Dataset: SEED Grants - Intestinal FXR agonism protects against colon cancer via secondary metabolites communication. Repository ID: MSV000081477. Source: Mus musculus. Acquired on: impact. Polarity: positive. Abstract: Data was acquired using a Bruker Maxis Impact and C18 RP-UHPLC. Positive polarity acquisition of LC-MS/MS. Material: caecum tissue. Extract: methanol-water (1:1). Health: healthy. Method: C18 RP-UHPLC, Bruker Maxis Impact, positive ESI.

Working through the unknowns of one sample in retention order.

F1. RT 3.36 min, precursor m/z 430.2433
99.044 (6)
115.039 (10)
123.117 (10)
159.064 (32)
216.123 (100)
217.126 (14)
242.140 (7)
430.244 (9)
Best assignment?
Likely COC(=O)CCC(=O)OCCN1C(C)(C)CC(OC(=O)CCC(=O)OC)CC1(C)C (C21H35NO8, [M+H]+). Class: Carboxylic acids and derivatives. (p = 0.77).
Fragment ions: 430.244: precursor; 242.140: C12H20NO4+ (C9H16O4 lost); 216.123: C10H18NO4+; 159.064: C7H11O4+ from *CCOC(=O)CCC(=O)OC; 123.117: C9H15+; 115.039: C5H7O3+ from *C(=O)CCC(=O)OC; 99.044: C5H7O2+
Possible structures for C21H35NO8 [M+H]+ (probability): 77% COC(=O)CCC(=O)OCCN1C(C)(C)CC(OC(=O)CCC(=O)OC)CC1(C)C; 23% something else

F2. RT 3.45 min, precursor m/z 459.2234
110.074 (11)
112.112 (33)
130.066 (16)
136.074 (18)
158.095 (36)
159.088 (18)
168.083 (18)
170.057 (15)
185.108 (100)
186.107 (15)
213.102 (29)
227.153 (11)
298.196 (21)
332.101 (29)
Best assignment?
Tentative composition C23H31N4O6+. (p = 0.56).
Fragment ions: 332.101: C16H16N2O6+•; 213.102: C13H13N2O+; 185.108: C12H13N2+; 170.057: C8H10O4+•; 159.088: C5H11N4O2+; 136.074: C6H8N4+•; 112.112: C7H14N+

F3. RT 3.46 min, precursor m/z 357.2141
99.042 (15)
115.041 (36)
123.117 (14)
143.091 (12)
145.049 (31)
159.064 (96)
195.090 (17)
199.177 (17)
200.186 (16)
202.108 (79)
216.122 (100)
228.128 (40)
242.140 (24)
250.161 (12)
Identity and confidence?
Reads as magnesium adduct ion (MgC17H34N2O2Cl+). (p = 0.51)

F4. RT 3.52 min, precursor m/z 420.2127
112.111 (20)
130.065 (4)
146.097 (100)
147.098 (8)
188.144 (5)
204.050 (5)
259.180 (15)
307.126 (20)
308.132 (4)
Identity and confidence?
Tentative composition C21H30N3O6+. (p = 0.52).
Fragment ions: 259.180: C16H23N2O+ (C5H7NO5 lost); 204.050: C7H10NO6+; 146.097: C10H12N+; 130.065: C9H8N+; 112.111: C7H14N+

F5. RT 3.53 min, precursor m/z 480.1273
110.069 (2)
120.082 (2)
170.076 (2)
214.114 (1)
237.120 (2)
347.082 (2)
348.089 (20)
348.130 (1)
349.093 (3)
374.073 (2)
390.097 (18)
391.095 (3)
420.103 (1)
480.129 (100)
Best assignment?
Tentative composition C25H22NO9+. This scan alone may not settle the call.

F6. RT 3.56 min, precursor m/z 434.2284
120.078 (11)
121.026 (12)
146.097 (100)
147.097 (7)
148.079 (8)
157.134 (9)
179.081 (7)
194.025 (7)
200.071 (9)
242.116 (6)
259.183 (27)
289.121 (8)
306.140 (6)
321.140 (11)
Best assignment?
Small ions: 157.134 C8H17N2O+, 146.097 C10H12N+.

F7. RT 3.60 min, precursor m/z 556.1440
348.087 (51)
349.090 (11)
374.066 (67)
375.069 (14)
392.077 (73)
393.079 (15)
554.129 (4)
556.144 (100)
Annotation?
Candidate ion formulas, none certain: C27H26NO12+ 0.84. Under C27H26NO12+: peaks explained: 392.077 C21H14NO7+, 374.066 C21H12NO6+, 348.087 C20H14NO5+.

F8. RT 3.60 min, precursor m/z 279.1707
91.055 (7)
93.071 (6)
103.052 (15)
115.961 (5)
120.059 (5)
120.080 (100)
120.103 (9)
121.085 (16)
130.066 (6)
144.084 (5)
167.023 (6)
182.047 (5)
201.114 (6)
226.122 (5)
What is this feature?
Tentative composition C15H23N2O3+. This scan alone may not settle the call. (p = 0.71).
Fragment ions: 226.122: C15H16NO+ (2 H2O + NH3 lost); 130.066: C9H8N+ (C6H15NO3 lost); 120.080: C8H10N+ (C7H13NO3 lost); 93.071: C7H9+ (C8H14N2O3 lost); 91.055: C7H7+ (C8H16N2O3 lost)

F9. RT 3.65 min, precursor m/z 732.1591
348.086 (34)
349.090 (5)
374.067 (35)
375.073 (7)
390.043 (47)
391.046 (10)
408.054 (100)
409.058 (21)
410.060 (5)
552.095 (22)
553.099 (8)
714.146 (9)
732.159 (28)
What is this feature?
Losses from the precursor: C6H12O6 to 552.095, C12H20O10 to 408.054. Candidate ion formulas, none certain: C27H35NNaO21+ 0.16.

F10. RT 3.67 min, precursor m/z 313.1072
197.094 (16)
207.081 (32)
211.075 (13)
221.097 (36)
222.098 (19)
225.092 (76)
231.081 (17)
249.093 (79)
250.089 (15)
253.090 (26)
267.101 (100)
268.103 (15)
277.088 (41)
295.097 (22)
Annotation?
Tentative composition C18H17O5+. This scan alone may not settle the call. (p = 0.90).
Fragment ions: 295.097: C18H15O4+ (H2O lost); 267.101: C17H15O3+ (CH2O2 lost); 231.081: C17H11O+ (CH6O4 lost); 225.092: C15H13O2+ (C3H4O3 lost); 211.075: C14H11O2+ (C4H6O3 lost); 207.081: C15H11O+ (C3H6O4 lost)

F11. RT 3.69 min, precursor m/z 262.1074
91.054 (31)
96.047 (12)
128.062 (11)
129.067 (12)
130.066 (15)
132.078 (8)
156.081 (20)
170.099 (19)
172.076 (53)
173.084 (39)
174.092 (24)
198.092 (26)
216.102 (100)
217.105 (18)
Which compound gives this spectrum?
Likely formula C14H15NO4 ([M+H]+, ion C14H16NO4+). (p = 0.89).
Fragment ions: 216.102: C13H14NO2+ (CH2O2 lost); 198.092: C13H12NO+ (CH2O2 + H2O lost); 173.084: C11H11NO+•; 172.076: C11H10NO+ (C3H6O3 lost); 156.081: C11H10N+ (C3H6O4 lost); 130.066: C9H8N+ (C5H8O4 lost); 128.062: C10H8+•; 91.054: C7H7+ (C7H9NO4 lost)

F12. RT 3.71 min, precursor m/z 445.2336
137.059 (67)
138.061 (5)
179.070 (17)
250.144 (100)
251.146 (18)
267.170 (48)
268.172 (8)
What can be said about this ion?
Tentatively JBIR-94, COc1cc(CCC(=O)NCCCCNC(=O)CCc2ccc(O)c(OC)c2)ccc1O (C24H32N2O6, [M+H]+). Class: Phenols. (p = 0.67).
Fragment ions: 267.170: C14H23N2O3+ (C10H10O3 lost); 250.144: C14H20NO3+ (C10H13NO3 lost); 179.070: C10H11O3+; 137.059: C8H9O2+
Possible structures for C24H32N2O6 [M+H]+ (probability): 67% JBIR-94, COc1cc(CCC(=O)NCCCCNC(=O)CCc2ccc(O)c(OC)c2)ccc1O; 33% something else

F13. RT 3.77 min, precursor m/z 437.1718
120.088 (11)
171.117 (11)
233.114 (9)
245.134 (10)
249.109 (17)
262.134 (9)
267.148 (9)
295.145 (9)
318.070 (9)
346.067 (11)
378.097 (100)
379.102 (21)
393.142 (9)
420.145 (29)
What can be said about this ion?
Losses from the precursor: NH3 to 420.145, C3H9N to 378.097. Small ions: 171.117 C13H15+.

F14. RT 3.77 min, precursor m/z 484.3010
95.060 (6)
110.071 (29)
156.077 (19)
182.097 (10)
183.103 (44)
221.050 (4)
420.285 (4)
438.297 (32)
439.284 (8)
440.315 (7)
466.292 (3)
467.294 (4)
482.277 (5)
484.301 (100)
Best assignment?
Losses from the precursor: CH2O2 to 438.297. Candidate ion formulas, none certain: C24H42N3O7+ 0.72. If right, neutral C24H41N3O7, [M+H]+. Under C24H42N3O7+: fragments: 466.292 C24H40N3O6+, 438.297 C23H40N3O5+, 420.285 C23H38N3O4+, 182.097 C13H12N+, 156.077 C6H10N3O2+, 110.071 C5H8N3+, 95.060 C5H7N2+.

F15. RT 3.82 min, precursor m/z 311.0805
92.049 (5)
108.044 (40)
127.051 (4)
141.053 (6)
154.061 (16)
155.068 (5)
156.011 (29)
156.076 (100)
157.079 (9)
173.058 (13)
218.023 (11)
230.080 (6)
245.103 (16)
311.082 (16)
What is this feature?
Likely Sulfadimethoxine, COc1cc(NS(=O)(=O)c2ccc(N)cc2)nc(OC)n1 (C12H14N4O4S, [M+H]+). Class: Benzene and substituted derivatives. (p = 0.78).
Fragment ions: 311.082: precursor; 245.103: C12H13N4O2+ (H2O2S lost); 218.023: C6H8N3O4S+ from *S(=O)(=O)Nc1cc(OC)nc(OC)n1; 173.058: C9H7N3O+•; 156.076: C6H10N3O2+ from *Nc1cc(OC)nc(OC)n1; 156.011: C6H6NO2S+ from *S(=O)(=O)c1ccc(N)cc1; 154.061: C6H8N3O2+ from *Nc1cc(OC)nc(OC)n1; 127.051: C5H7N2O2+ (C7H8N2O2S lost); 108.044: C6H6NO+; 92.049: C6H6N+ from *c1ccc(N)cc1
Possible structures for C12H14N4O4S [M+H]+ (probability): 78% Sulfadimethoxine, COc1cc(NS(=O)(=O)c2ccc(N)cc2)nc(OC)n1; 9% sulphamoprine, COc1cc(OC)nc(NS(=O)(=O)c2ccc(N)cc2)n1; 5% Sulfadoxine, COc1ncnc(NS(=O)(=O)c2ccc(N)cc2)c1OC; 8% something else

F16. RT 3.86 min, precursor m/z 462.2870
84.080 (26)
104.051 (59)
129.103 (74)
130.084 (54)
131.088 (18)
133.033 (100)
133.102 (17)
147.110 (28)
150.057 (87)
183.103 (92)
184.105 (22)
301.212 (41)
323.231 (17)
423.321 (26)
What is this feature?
Tentative composition C23H44NO6S+. This scan alone may not settle the call.

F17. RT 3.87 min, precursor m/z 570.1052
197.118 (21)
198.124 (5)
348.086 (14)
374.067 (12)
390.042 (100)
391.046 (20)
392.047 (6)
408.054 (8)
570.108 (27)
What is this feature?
Tentative composition C27H24NO11S+. (p = 0.72).
Fragment ions: 570.108: precursor; 408.054: C21H14NO6S+ (C6H10O5 lost); 390.042: C21H12NO5S+ (C6H12O6 lost); 348.086: C20H14NO5+
Possible structures for C27H23NO11S [M+H]+ (probability): 10% O=C1OC2(c3ccc(O)cc3Oc3cc(O)ccc32)c2ccc(NC(=S)OCC3OC(O)C(O)C(O)C3O)cc21 (in silico); 90% something else

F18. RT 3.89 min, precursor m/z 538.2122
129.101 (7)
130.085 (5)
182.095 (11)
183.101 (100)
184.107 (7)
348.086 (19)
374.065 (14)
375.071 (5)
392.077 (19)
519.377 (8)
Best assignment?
Tentative composition C22H36NO14+. This scan alone may not settle the call. (p = 0.83).
Fragment ions: 183.101: C10H15O3+; 182.095: C13H12N+

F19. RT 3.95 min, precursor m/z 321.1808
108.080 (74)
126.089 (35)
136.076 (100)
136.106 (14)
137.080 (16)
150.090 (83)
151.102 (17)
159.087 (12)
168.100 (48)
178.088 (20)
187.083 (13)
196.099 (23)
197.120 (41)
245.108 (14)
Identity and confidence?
Likely formula C17H24N2O4 ([M+H]+, ion C17H25N2O4+). (p = 0.84).
Fragment ions: 197.120: C14H15N+•; 150.090: C9H12NO+ (C8H13NO3 lost); 136.076: C8H10NO+ (C9H15NO3 lost); 108.080: C7H10N+

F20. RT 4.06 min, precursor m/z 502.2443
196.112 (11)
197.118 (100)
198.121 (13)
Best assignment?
Tentative composition C27H36NO8+. This scan alone may not settle the call. (p = 0.75).
Fragment ions: 197.118: C11H17O3+; 196.112: C14H14N+

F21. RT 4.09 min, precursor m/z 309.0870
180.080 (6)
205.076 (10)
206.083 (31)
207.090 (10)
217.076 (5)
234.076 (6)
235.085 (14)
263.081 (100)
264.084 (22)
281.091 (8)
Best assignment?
Likely Flazin, O=C(O)c1cc2c([nH]c3ccccc32)c(-c2ccc(CO)o2)n1 (C17H12N2O4, [M+H]+). Class: Harmala alkaloids. (p = 0.81).
Fragment ions: 281.091: C16H13N2O3+ (CO lost); 263.081: C16H11N2O2+ (CH2O2 lost); 235.085: C15H11N2O+ (C2H2O3 lost); 217.076: C15H9N2+ (C2H4O4 lost); 207.090: C14H11N2+ (C3H2O4 lost); 206.083: C14H10N2+•; 205.076: C14H9N2+ (C3H4O4 lost); 180.080: C13H10N+ (C4H3NO4 lost)
Possible structures for C17H12N2O4 [M+H]+ (probability): 81% Flazin, O=C(O)c1cc2c([nH]c3ccccc32)c(-c2ccc(CO)o2)n1; 19% something else

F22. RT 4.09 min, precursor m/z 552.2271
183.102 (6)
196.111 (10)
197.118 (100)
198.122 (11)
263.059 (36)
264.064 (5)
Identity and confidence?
Tentative composition C23H38NO14+. This scan alone may not settle the call.

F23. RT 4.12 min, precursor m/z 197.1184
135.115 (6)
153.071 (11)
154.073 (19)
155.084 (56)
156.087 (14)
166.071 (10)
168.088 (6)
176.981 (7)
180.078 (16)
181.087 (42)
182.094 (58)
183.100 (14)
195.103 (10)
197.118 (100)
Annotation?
Unassigned.

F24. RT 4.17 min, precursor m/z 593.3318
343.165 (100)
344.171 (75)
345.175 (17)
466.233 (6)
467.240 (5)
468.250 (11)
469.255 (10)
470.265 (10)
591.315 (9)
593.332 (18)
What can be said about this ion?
Likely formula C33H44N4O6 ([M+H]+, ion C33H45N4O6+). Class: Tetrapyrroles and derivatives. (p = 0.88).
Fragment ions: 593.332: precursor; 470.265: C26H36N3O5+ (C7H9NO lost); 469.255: C26H35N3O5+•; 468.250: C26H34N3O5+ (C7H11NO lost); 466.233: C26H32N3O5+ (C7H13NO lost); 343.165: C19H23N2O4+
Possible structures for C33H44N4O6 [M+H]+ (probability): 12% CCC1=C(C)C(=O)NC1CC1=NC(=Cc2[nH]c(CC3NC(=O)C(CC)C3C)c(C)c2CCC(=O)O)C(CCC(=O)O)=C1C (in silico); 4% CCC=C(C)C(Cc1[nH]c(C=C2N=C(CC3NC(=O)C(C)=C3CC)C(C)=C2CCC(=O)O)c(CCC(=O)O)c1C)NC=O; 84% something else

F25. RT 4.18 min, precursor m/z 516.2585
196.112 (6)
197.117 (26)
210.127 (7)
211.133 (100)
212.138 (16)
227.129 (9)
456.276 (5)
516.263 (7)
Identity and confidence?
Tentative composition C28H38NO8+. This scan alone may not settle the call. (p = 0.75).
Fragment ions: 516.263: precursor; 211.133: C12H19O3+; 210.127: C15H16N+; 197.117: C11H17O3+; 196.112: C14H14N+

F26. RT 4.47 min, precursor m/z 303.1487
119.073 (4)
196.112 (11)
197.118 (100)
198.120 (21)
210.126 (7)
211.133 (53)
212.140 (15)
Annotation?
Candidate ion formulas, none certain: C12H23N4O3S+ 0.09.

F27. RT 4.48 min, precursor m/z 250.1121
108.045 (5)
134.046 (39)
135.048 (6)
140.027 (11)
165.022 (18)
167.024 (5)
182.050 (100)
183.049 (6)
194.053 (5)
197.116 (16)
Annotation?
Likely formula C11H15N5S ([M+H]+, ion C11H16N5S+). This scan alone may not settle the call. (p = 0.87).
Fragment ions: 182.050: C6H8N5S+ (C5H8 lost); 165.022: C6H5N4S+ (C5H11N lost); 140.027: C5H6N3S+ (C6H10N2 lost); 134.046: C5H4N5+ (C6H12S lost)
Possible structures for C11H15N5S [M+H]+ (probability): 13% N-(3-methylbut-2-enyl)-2-methylsulfanyl-7H-purin-6-amine, CSc1nc(NCC=C(C)C)c2[nH]cnc2n1; 87% something else

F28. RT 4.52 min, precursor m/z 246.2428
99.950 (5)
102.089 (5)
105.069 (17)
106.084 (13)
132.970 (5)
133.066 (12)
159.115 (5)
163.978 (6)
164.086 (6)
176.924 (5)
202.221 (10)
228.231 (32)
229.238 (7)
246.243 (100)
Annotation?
Tentative composition C14H32NO2+.

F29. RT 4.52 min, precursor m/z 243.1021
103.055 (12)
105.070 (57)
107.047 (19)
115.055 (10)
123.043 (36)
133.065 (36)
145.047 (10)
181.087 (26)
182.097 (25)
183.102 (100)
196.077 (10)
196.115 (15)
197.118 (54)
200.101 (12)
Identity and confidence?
Ion formula C15H15O3+; adduct and structure open.
